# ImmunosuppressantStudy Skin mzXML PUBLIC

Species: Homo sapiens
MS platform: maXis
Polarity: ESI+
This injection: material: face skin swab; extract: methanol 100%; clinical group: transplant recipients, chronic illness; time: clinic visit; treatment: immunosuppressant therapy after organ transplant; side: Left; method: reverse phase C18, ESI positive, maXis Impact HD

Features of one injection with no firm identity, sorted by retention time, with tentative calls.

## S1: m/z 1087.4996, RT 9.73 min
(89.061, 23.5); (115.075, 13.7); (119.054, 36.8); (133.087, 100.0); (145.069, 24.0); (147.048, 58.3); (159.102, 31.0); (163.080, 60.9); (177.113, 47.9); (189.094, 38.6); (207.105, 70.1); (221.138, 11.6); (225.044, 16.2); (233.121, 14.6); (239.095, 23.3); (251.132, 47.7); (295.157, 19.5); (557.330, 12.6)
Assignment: Low-mass fragments fit 159.102 C8H15O3+, 133.087 C6H13O3+.

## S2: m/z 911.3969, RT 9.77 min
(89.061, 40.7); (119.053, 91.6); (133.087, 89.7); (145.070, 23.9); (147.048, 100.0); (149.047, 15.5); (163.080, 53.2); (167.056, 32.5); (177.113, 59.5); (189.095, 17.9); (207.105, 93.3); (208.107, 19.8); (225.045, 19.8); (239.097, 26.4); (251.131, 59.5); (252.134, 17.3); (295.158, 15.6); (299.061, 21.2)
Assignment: Low-mass fragments fit 133.087 C6H13O3+.

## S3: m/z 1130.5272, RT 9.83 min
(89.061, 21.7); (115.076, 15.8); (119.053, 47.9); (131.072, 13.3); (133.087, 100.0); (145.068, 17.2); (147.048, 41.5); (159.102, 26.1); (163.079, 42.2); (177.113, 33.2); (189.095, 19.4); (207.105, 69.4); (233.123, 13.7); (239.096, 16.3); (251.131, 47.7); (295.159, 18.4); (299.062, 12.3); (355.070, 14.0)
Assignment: Low-mass fragments fit 159.102 C8H15O3+, 115.076 C6H11O2+, 89.061 C4H9O2+.

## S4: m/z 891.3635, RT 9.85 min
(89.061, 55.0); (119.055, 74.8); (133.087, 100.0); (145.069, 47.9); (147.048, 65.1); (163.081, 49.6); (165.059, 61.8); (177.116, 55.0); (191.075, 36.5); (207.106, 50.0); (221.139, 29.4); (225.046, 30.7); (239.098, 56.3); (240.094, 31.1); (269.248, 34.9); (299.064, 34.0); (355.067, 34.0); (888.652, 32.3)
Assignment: Low-mass fragments fit 133.087 C6H13O3+, 89.061 C4H9O2+.

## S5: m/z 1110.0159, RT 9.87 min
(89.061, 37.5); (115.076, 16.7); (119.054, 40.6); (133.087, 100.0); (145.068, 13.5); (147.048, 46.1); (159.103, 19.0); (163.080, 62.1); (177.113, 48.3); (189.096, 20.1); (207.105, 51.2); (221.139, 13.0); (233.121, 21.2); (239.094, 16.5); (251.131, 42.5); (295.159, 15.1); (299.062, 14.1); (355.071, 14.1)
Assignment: Low-mass fragments fit 115.076 C6H11O2+.

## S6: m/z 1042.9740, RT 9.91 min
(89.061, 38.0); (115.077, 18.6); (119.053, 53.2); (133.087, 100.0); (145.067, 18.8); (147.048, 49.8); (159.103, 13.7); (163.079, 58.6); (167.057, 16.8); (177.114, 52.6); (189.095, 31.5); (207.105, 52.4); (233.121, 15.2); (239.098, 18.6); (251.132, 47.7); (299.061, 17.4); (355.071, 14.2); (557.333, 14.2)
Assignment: Low-mass fragments fit 159.103 C8H15O3+, 133.087 C6H13O3+.
